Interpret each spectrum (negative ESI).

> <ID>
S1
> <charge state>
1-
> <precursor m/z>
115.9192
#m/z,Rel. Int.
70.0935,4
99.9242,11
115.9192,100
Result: Reads as inorganic or metal-containing ion. A better scan would help confirm this. It comes off at 917 s. Energy setting: 21.5.

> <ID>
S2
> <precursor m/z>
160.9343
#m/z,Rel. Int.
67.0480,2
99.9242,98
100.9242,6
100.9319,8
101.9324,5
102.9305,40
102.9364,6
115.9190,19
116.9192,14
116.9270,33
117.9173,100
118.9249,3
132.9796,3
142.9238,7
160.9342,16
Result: Reads as inorganic or metal-containing ion. The spectrum may be mixed. It comes off at 896 s. Energy setting: 21.5.

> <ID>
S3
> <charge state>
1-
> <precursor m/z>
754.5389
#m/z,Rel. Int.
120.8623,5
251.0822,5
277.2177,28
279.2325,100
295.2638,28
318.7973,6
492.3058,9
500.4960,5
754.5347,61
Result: Ion C42H77NO8P-, likely [M-H]- of C42H78NO8P; structure open. Likely class: Glycerophospholipids. It comes off at 898 s. Energy setting: 21.5.
Annotated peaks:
- m/z 277.2177 C18H29O2-
- m/z 279.2325 C18H31O2-
- m/z 295.2638 C19H35O2-
- m/z 754.5347 precursor

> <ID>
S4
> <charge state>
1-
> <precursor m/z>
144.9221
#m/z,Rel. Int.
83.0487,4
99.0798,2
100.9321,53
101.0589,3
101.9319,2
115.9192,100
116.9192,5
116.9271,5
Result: Reads as inorganic or metal-containing ion. It comes off at 899 s. Energy setting: 21.5.

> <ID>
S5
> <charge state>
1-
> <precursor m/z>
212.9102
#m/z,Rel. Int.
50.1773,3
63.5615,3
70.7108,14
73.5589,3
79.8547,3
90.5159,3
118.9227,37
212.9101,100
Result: Reads as inorganic or metal-containing ion. A better scan would help confirm this. It comes off at 911 s. Energy setting: 21.5.

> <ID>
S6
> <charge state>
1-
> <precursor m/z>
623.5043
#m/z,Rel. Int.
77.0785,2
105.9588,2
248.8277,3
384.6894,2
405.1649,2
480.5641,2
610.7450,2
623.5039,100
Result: Reads as inorganic or metal-containing ion. It comes off at 915 s. Energy setting: 21.5.

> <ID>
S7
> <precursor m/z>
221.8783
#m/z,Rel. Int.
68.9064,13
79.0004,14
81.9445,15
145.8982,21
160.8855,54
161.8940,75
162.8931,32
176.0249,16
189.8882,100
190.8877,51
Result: Reads as inorganic or metal-containing ion. It comes off at 900 s. Energy setting: 21.5.

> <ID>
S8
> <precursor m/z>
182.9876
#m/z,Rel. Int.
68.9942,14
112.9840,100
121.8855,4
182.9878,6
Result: Reads as inorganic or metal-containing ion. A better scan would help confirm this. It comes off at 900 s. Energy setting: 21.5.

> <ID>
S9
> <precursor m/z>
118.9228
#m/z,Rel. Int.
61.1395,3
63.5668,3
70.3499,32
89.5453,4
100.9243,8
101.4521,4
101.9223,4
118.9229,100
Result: Reads as inorganic or metal-containing ion. A better scan would help confirm this. The spectrum may be mixed. It comes off at 918 s. Energy setting: 21.5.

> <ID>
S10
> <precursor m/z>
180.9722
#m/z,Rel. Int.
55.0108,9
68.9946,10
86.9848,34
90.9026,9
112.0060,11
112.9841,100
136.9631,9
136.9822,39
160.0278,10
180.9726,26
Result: Reads as inorganic or metal-containing ion. It comes off at 917 s. Energy setting: 21.5.

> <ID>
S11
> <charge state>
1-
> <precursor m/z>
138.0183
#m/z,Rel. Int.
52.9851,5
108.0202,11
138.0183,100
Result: Reads as inorganic or metal-containing ion. A better scan would help confirm this. It comes off at 921 s. Energy setting: 21.5.

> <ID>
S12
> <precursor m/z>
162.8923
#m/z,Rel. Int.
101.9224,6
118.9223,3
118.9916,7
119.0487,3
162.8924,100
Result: Reads as inorganic or metal-containing ion. A better scan would help confirm this. It comes off at 896 s. Energy setting: 21.5.

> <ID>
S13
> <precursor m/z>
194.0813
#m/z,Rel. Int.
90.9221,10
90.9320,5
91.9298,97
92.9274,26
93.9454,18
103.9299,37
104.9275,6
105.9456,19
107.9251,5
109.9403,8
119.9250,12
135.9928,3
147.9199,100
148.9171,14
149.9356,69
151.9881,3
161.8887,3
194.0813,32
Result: Reads as inorganic or metal-containing ion. The spectrum may be mixed. It comes off at 919 s. Energy setting: 21.5.

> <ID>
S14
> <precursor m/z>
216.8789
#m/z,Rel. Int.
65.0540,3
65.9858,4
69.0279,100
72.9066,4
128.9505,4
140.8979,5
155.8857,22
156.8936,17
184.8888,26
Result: Reads as inorganic or metal-containing ion. A better scan would help confirm this. It comes off at 918 s. Energy setting: 21.5.

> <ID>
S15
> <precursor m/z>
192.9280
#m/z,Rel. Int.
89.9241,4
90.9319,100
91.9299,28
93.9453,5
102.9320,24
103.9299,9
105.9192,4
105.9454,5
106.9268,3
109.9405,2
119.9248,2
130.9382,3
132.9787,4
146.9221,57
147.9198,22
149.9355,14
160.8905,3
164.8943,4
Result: Reads as inorganic or metal-containing ion. It comes off at 915 s. Energy setting: 21.5.

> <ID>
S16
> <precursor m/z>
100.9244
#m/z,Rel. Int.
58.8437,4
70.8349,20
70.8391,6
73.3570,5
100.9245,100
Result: Reads as inorganic or metal-containing ion. A better scan would help confirm this. The spectrum may be mixed. It comes off at 918 s. Energy setting: 21.5.

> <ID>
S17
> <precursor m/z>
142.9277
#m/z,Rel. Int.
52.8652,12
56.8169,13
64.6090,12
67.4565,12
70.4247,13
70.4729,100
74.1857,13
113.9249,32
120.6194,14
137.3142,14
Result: Reads as inorganic or metal-containing ion. A better scan would help confirm this. The spectrum may be mixed. It comes off at 912 s. Energy setting: 21.5.

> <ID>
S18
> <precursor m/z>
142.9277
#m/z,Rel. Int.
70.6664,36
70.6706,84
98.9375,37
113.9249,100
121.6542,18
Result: Reads as inorganic or metal-containing ion. A better scan would help confirm this. It comes off at 901 s. Energy setting: 21.5.

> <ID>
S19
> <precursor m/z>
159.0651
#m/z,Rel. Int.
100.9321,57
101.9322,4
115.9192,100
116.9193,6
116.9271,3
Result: Reads as inorganic or metal-containing ion. The spectrum may be mixed. It comes off at 897 s. Energy setting: 21.5.

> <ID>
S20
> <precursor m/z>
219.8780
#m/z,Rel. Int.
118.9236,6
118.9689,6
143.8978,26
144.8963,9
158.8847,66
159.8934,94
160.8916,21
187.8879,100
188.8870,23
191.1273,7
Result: Reads as inorganic or metal-containing ion. It comes off at 897 s. Energy setting: 21.5.

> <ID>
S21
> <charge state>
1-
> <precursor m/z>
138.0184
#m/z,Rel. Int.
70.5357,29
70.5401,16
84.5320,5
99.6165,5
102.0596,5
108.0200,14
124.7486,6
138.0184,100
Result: Reads as inorganic or metal-containing ion. A better scan would help confirm this. It comes off at 910 s. Energy setting: 21.5.

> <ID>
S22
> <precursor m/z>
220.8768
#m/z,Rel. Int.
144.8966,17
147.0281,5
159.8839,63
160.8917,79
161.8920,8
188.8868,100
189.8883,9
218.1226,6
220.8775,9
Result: Reads as inorganic or metal-containing ion. It comes off at 897 s. Energy setting: 21.5.

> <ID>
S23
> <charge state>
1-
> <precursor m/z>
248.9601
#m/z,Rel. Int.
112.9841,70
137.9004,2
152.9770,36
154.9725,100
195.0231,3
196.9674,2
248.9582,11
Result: Reads as inorganic or metal-containing ion. It comes off at 917 s. Energy setting: 21.5.

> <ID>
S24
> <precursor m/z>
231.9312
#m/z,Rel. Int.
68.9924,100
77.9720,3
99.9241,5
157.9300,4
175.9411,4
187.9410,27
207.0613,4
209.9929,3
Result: Reads as inorganic or metal-containing ion. A better scan would help confirm this. It comes off at 914 s. Energy setting: 21.5.

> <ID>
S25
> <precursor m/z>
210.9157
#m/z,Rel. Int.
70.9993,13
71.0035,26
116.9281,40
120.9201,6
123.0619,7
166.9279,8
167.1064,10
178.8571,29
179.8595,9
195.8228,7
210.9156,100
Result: Reads as inorganic or metal-containing ion. It comes off at 896 s. Energy setting: 21.5.

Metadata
Source: Solanum lycopersicum
MS platform: Thermo Q Exactive Plus Orbitrap
Method: C30 reversed phase, negative mode
Material: roots
Treatment: control (no waterlogging)
Extract: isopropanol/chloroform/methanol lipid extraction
Strain: Moneymaker
Sample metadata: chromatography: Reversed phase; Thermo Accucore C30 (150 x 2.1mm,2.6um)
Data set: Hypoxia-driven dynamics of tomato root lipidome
